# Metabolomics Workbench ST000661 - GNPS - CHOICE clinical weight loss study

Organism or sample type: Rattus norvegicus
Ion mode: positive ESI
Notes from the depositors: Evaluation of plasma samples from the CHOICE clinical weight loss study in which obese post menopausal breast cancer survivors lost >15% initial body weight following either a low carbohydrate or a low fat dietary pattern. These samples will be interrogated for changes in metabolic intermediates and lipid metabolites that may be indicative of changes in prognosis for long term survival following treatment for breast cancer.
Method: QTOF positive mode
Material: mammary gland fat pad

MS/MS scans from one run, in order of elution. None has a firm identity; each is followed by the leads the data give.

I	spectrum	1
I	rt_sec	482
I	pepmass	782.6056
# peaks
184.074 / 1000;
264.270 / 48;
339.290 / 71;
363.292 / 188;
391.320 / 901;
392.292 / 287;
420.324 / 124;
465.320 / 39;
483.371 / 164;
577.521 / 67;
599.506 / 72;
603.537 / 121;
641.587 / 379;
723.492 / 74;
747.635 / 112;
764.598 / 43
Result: Ion formula probably C45H85NO7P+. A better scan would help confirm this.

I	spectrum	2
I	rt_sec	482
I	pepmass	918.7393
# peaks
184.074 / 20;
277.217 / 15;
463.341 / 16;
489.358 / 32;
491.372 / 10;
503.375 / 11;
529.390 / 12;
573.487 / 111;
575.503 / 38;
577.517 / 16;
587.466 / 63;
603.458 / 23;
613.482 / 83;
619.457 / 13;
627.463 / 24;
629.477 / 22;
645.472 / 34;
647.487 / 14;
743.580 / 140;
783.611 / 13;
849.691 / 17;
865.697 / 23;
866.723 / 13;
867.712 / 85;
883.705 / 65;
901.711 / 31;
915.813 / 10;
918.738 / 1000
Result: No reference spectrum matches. Formula: undetermined. Losses from the precursor: NH3 to 901.711, H2O + NH3 to 883.705.

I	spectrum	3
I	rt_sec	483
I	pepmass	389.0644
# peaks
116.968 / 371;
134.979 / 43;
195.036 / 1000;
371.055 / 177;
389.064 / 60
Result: Possibly a dimer of the ion at 195.036. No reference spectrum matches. Formula: undetermined. Losses from the precursor: H2O to 371.055.

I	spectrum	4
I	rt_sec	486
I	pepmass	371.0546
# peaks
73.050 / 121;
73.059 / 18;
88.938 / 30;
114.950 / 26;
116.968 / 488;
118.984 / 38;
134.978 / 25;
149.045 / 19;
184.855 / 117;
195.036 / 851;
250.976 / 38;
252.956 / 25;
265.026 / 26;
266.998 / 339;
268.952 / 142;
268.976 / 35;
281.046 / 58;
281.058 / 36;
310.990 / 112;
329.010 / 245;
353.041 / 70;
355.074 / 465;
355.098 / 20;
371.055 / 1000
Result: Likely metal adduct ion. A better scan would help confirm this.

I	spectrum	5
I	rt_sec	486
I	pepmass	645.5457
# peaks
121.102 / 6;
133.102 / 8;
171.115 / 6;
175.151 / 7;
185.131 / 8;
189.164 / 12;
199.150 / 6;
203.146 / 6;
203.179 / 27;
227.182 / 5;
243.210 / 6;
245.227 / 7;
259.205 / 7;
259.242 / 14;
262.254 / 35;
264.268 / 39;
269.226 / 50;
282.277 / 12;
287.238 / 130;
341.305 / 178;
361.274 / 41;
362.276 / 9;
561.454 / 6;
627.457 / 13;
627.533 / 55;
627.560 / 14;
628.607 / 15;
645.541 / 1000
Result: Ion formula probably C41H73O5+.

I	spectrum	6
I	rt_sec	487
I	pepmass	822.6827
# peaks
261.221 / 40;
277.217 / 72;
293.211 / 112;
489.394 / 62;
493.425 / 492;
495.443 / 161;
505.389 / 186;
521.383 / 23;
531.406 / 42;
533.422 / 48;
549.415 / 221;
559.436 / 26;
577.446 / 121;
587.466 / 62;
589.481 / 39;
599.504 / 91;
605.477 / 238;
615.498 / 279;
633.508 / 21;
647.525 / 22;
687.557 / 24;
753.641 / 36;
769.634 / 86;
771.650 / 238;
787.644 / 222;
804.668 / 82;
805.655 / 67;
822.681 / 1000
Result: Assigned ions: 787.644 C49H87O7+, 605.477 C37H65O6+, 549.415 C33H57O6+, 493.425 C31H57O4+. Ion formula probably C49H92NO8+.

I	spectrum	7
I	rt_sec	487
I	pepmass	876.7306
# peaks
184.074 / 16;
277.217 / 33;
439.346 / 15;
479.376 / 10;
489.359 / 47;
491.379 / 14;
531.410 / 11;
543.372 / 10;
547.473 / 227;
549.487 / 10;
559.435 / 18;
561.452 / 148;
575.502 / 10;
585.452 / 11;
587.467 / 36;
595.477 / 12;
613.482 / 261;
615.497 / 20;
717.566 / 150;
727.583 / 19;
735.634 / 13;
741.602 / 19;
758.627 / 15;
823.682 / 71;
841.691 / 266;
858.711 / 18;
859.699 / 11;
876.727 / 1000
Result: Ion formula probably C53H98NO8+.

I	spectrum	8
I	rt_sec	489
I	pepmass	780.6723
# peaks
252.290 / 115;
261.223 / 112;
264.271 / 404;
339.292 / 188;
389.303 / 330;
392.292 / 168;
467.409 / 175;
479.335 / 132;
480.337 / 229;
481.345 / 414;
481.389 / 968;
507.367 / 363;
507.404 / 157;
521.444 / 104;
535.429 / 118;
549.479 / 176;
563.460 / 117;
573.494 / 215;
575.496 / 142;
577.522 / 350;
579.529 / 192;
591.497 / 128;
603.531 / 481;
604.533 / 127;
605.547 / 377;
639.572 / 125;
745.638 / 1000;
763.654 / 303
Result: C47H90NO7+; most likely C47H91NO8 as [M+H-H2O]+. No structure assigned. A better scan would help confirm this.

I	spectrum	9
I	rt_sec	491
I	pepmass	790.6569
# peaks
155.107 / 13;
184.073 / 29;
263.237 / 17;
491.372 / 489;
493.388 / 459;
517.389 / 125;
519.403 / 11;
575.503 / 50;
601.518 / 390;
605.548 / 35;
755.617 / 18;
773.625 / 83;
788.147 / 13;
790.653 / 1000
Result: Ion formula probably C48H88NO7+.

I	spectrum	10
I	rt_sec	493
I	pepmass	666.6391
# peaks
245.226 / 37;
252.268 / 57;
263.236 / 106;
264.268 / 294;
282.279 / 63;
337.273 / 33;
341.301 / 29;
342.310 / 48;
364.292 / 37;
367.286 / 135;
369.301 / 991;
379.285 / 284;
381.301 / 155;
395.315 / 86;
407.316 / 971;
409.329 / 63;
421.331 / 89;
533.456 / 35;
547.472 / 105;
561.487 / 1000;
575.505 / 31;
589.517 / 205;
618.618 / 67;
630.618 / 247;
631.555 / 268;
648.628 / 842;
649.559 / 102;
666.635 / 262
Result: Assigned ions: 648.628 C42H82NO3+, 369.301 C22H41O4+, 264.268 C18H34N+. Ion formula probably C42H84NO4+.

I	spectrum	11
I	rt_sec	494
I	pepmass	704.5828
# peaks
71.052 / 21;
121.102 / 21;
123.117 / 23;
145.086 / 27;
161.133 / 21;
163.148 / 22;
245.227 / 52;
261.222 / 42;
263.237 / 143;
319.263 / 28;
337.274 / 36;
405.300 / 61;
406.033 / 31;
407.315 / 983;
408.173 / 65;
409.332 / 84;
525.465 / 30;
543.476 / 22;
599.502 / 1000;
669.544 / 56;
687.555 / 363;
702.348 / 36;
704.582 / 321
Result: C43H78NO6+; most likely C43H74O6 as [M+NH4]+. No structure assigned. Class: Glycerolipids.

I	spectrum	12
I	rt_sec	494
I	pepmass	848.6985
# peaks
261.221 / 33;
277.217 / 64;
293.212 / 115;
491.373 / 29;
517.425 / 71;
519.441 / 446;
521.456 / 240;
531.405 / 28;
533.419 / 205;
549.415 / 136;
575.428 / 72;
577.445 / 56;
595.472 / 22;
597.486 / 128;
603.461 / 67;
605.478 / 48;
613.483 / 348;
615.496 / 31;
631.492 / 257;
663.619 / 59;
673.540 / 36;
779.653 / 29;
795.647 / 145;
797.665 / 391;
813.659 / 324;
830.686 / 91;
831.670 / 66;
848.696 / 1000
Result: Peaks explained: 813.659 C51H89O7+, 795.647 C51H87O6+, 631.492 C39H67O6+, 533.419 C33H57O5+, 521.456 C33H61O4+, 519.441 C33H59O4+. Ion formula probably C51H94NO8+.

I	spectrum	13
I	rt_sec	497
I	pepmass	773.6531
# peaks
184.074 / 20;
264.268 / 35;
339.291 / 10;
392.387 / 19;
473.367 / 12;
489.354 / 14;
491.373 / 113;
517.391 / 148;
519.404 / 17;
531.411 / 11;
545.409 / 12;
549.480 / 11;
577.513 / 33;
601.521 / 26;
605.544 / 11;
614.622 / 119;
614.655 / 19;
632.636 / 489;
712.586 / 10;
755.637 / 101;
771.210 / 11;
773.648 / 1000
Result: Fragment formulas: 632.636 C42H82NO2+, 614.622 C42H80NO+, 264.268 C18H34N+. A weak lead: PE-Cer 42:1;O2, C44H89N2O6P, [M+H]+.

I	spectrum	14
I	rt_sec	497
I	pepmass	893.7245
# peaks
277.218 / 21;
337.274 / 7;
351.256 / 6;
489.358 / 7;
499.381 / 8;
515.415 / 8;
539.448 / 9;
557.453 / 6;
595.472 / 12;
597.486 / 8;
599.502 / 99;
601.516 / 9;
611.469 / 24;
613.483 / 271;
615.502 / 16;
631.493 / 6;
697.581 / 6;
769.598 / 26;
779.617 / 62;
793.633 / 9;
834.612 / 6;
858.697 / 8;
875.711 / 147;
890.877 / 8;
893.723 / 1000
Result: Ion formula probably C57H97O7+.

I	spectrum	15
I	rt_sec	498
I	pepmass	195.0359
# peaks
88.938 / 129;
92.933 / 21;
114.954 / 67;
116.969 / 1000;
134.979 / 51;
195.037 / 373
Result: Likely inorganic or metal-containing ion.

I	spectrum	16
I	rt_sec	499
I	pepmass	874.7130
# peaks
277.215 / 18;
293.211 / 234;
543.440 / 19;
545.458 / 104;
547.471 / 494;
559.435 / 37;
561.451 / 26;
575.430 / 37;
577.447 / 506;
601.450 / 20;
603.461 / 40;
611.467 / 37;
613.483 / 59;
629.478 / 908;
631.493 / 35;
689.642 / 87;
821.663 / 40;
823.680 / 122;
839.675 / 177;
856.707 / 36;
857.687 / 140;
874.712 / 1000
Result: Ion formula probably C53H96NO8+.

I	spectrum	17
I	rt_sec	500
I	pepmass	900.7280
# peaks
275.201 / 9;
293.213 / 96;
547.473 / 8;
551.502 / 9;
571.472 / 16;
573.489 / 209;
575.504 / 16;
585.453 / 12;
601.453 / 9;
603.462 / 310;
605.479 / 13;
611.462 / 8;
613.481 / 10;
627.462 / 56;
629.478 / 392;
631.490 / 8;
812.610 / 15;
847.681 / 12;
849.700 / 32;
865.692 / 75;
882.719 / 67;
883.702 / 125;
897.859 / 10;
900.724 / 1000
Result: Ion formula probably C55H98NO8+.

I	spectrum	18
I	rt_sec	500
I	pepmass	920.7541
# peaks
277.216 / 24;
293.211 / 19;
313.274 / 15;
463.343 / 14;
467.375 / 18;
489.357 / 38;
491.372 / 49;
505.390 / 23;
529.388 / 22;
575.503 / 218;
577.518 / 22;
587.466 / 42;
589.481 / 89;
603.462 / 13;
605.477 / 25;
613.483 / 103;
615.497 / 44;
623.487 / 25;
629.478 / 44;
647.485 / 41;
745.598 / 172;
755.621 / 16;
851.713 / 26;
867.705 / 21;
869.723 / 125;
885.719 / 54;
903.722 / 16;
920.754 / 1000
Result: Ion formula probably C55H102NO9+.

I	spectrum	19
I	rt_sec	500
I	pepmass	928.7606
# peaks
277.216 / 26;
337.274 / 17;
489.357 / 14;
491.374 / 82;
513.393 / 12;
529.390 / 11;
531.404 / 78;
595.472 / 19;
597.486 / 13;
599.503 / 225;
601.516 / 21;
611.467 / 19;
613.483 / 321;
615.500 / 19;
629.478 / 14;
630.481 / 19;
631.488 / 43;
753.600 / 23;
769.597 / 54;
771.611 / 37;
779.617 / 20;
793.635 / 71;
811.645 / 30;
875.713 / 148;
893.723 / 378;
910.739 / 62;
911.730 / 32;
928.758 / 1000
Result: Ion formula probably C57H102NO8+.
